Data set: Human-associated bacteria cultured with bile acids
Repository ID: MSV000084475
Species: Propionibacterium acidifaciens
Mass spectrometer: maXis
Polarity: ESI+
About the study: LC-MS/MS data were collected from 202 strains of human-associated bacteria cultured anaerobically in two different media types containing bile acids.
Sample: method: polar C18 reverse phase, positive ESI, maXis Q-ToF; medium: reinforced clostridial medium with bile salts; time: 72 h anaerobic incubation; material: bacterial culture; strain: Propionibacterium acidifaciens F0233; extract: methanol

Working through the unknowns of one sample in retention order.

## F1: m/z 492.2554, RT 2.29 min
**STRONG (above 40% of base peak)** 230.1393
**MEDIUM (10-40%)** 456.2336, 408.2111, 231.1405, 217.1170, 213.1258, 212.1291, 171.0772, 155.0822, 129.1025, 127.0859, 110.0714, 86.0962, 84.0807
Precursor loses 2 H2O to 456.2336. Fragments with one fitting formula: 129.1025 C6H13N2O+, 86.0962 C5H12N+, 84.0807 C5H10N+. Often a marker: 86.0962 (leucine or isoleucine immonium), 84.0807 (lysine or pipecolate immonium); isomers are possible. Candidate ion formulas, none certain: C21H38N3O10+ (91% of fragment height). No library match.

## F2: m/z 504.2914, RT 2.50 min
**STRONG (above 40% of base peak)** 230.1391 [C11H20NO4+]
**MEDIUM (10-40%)** 468.2694 [C23H38N3O7+], 420.2491 [C22H34N3O5+], 309.1817 [C16H25N2O4+], 248.1491 [C11H22NO5+], 231.1437, 229.1545 [C11H21N2O3+], 212.1284 [C11H18NO3+], 194.1189, 164.1069 [C10H14NO+], 129.1022 [C6H13N2O+], 120.0806 [C8H10N+], 86.0960 [C5H12N+]
**WEAK (below 10%)** 116.0714 [C5H10NO2+]
Likely formula C23H41N3O9 ([M+H]+, ion C23H42N3O9+). Class: Carboxylic acids and derivatives. A better scan would help confirm this.

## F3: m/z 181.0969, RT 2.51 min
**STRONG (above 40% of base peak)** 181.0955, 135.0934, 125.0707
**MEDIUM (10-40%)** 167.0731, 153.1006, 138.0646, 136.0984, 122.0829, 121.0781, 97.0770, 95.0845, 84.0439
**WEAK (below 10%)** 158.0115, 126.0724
Fragments with one fitting formula: 97.0770 C5H9N2+, 84.0439 C4H6NO+. Often a marker: 84.0439 (glutamate or glutamine fragment); isomers are possible. Formula: undetermined. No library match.

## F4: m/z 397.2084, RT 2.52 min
**STRONG (above 40% of base peak)** 229.1528, 183.1500 [C10H19N2O+]
**MEDIUM (10-40%)** 351.2030 [C17H27N4O4+], 266.1126 [C12H16N3O4+], 238.1182 [C11H16N3O3+], 230.1560, 183.0768 [C8H11N2O3+], 169.0614 [C7H9N2O3+], 141.0662 [C6H9N2O2+], 136.0757 [C8H10NO+], 127.0864 [C6H11N2O+], 120.0824, 86.0969 [C5H12N+], 84.0443 [C4H6NO+]
Likely formula C18H28N4O6 ([M+H]+, ion C18H29N4O6+). Class: Polypeptides.
Possible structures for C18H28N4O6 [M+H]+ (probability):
  CCC(C)C(NC(=O)C1CCCN1C(=O)CNC(=O)C1CCC(=O)N1)C(=O)O (in silico) (0.12)
  CC(C)CC(NC(=O)C1CCCN1C(=O)CNC(=O)C1CCC(=O)N1)C(=O)O (in silico) (0.06)
  other (0.82)

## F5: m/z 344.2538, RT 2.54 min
**STRONG (above 40% of base peak)** 86.0967 [C5H12N+]
**MEDIUM (10-40%)** 229.1556 [C11H21N2O3+], 199.1807 [C11H23N2O+], 183.1491 [C10H19N2O+]
**WEAK (below 10%)** 233.1506, 231.1696, 230.1556, 227.1765, 200.1854, 187.1451 [C9H19N2O2+], 142.1232, 132.0995, 116.0707, 87.0985
Tentatively Leu-Val-Ile, CCC(C)C(NC(=O)C(NC(=O)C(N)CC(C)C)C(C)C)C(=O)O or a related isomer (C17H33N3O4, [M+H]+).

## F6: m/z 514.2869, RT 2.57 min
**STRONG (above 40% of base peak)** 229.1548 [C11H21N2O3+]
**MEDIUM (10-40%)** 230.1576, 187.0725 [C7H11N2O4+]
**WEAK (below 10%)** 214.1263, 213.1242 [C10H17N2O3+], 201.1249, 197.1269, 188.0728, 183.1503 [C10H19N2O+], 159.0757 [C6H11N2O3+], 155.0818 [C7H11N2O2+], 120.0808 [C8H10N+], 110.0706, 86.0960
Tentative composition C23H40N5O8+.

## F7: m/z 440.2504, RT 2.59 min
**STRONG (above 40% of base peak)** 357.1833, 264.1228 [C14H18NO4+], 229.1540 [C11H21N2O3+], 120.0821, 86.0964 [C5H12N+]
**MEDIUM (10-40%)** 405.1980, 326.2047 [C11H28N5O6+], 244.1651 [C11H22N3O3+], 230.1570, 212.1058, 195.0717 [C4H11N4O5+], 184.1072 [C8H14N3O2+], 167.0855 [C13H11+], 146.0609 [C9H8NO+]
Likely formula C20H33N5O6 ([M+H]+, ion C20H34N5O6+). Class: Polypeptides. A better scan would help confirm this.
Possible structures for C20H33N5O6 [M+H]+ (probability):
  CC(C)CC(NC(=O)C1CCCN1C(=O)CN)C(=O)NCC(=O)N1CCCC1C(=O)O (0.31)
  CCC(C)C(NC(=O)C1CCCN1C(=O)CN)C(=O)NCC(=O)N1CCCC1C(=O)O (0.12)
  other (0.57)

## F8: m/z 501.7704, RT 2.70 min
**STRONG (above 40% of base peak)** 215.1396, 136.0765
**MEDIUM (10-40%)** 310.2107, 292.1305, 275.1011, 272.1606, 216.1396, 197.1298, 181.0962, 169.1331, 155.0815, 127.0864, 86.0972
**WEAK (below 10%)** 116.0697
Fragments with one fitting formula: 136.0765 C8H10NO+, 116.0697 C5H10NO2+, 86.0972 C5H12N+. Often a marker: 136.0765 (tyrosine immonium), 86.0972 (leucine or isoleucine immonium); isomers are possible. Formula: undetermined. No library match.

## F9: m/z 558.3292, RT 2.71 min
**STRONG (above 40% of base peak)** 360.1911 [C19H26N3O4+], 263.1396 [C14H19N2O3+]
**MEDIUM (10-40%)** 361.1971, 264.1429, 171.1493 [C9H19N2O+]
**WEAK (below 10%)** 265.1443, 229.1519, 213.1239, 199.1452 [C10H19N2O2+], 195.1158 [C15H15+], 167.1193, 126.0548 [C6H8NO2+], 120.0817 [C8H10N+], 86.0962 [C5H12N+]
[M+H]+ of C29H43N5O6; probably CC(C)C(N)C(=O)NC(C(=O)N1CCCC1C(=O)N1CCCC1C(=O)NC(Cc1ccccc1)C(=O)O)C(C)C or a near isomer. Class: Polypeptides.
Possible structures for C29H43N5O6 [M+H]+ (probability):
  CC(C)C(N)C(=O)NC(C(=O)N1CCCC1C(=O)N1CCCC1C(=O)NC(Cc1ccccc1)C(=O)O)C(C)C (0.77)
  other (0.23)

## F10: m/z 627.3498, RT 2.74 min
**STRONG (above 40% of base peak)** 383.2288 [C18H31N4O5+], 229.1546 [C11H21N2O3+]
**MEDIUM (10-40%)** 627.3494 [precursor], 624.0323, 384.2344, 337.2236, 286.1752 [C13H24N3O4+], 245.1295 [C14H17N2O2+], 230.1134 [C9H16N3O4+], 217.1335 [C13H17N2O+], 155.0827, 127.0867 [C6H11N2O+], 120.0811 [C8H10N+], 86.0978
Tentatively Isoleucine, L-prolyl-phenylalanyl-prolylglycyl-prolyl-, CCC(C)C(NC(=O)C1CCCN1C(=O)CNC(=O)C1CCCN1C(=O)C(Cc1ccccc1)NC(=O)C1CCCN1)C(=O)O or a related isomer (C32H46N6O7, [M+H]+). Class: Polypeptides.
Possible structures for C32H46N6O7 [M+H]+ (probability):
  Isoleucine, L-prolyl-phenylalanyl-prolylglycyl-prolyl-, CCC(C)C(NC(=O)C1CCCN1C(=O)CNC(=O)C1CCCN1C(=O)C(Cc1ccccc1)NC(=O)C1CCCN1)C(=O)O (0.69)
  CC(C)CC(NC(=O)C1CCCN1C(=O)CNC(=O)C1CCCN1C(=O)C(Cc1ccccc1)NC(=O)C1CCCN1)C(=O)O (in silico) (0.03)
  other (0.28)

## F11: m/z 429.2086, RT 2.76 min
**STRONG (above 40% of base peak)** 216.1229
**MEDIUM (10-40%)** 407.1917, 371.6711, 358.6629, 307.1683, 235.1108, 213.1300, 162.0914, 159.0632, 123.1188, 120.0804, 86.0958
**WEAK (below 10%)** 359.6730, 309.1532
Fragments with one fitting formula: 120.0804 C8H10N+, 86.0958 C5H12N+. Often a marker: 120.0804 (phenylalanine immonium), 86.0958 (leucine or isoleucine immonium); isomers are possible. Formula: undetermined. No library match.

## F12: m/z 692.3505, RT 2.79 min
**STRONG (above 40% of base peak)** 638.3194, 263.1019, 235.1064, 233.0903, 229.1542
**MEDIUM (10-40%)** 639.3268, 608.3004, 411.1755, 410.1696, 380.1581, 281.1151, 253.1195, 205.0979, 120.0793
Precursor loses 3 H2O to 638.3194. Formula: undetermined. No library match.

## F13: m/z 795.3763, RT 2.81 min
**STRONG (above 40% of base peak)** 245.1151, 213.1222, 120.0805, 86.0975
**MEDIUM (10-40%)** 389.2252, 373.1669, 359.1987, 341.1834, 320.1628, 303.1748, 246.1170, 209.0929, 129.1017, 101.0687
Fragments with one fitting formula: 120.0805 C8H10N+. Often a marker: 120.0805 (phenylalanine immonium); isomers are possible. Formula: undetermined. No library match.

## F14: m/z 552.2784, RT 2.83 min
**STRONG (above 40% of base peak)** 552.2781 [precursor], 439.1951
**MEDIUM (10-40%)** 342.1419, 229.1557, 86.0987
**WEAK (below 10%)** 460.1888, 440.2025 [C23H31NNaO6+], 326.2039, 296.1402, 155.0868, 129.1045, 126.0535, 115.0862 [C5H11N2O+], 110.0715 [C5H8N3+]
Likely formula C27H39N5O6 ([M+Na]+, ion C27H39N5NaO6+). A better scan would help confirm this.
Possible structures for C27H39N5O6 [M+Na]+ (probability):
  CCC(C)C(NC(=O)C1CCCN1C(=O)C(Cc1ccccc1)NC(=O)C1CCCN1C(=O)CN)C(=O)O (0.39)
  CC(C)CC(NC(=O)C1CCCN1C(=O)C(Cc1ccccc1)NC(=O)C1CCCN1C(=O)CN)C(=O)O (0.09)
  other (0.52)

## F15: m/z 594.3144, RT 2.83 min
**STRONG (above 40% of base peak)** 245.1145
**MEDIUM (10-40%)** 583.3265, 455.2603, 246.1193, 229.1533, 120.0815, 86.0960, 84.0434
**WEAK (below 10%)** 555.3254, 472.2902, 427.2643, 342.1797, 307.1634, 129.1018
Fragments with one fitting formula: 120.0815 C8H10N+, 86.0960 C5H12N+. Often a marker: 86.0960 (leucine or isoleucine immonium); isomers are possible. Formula: undetermined. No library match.
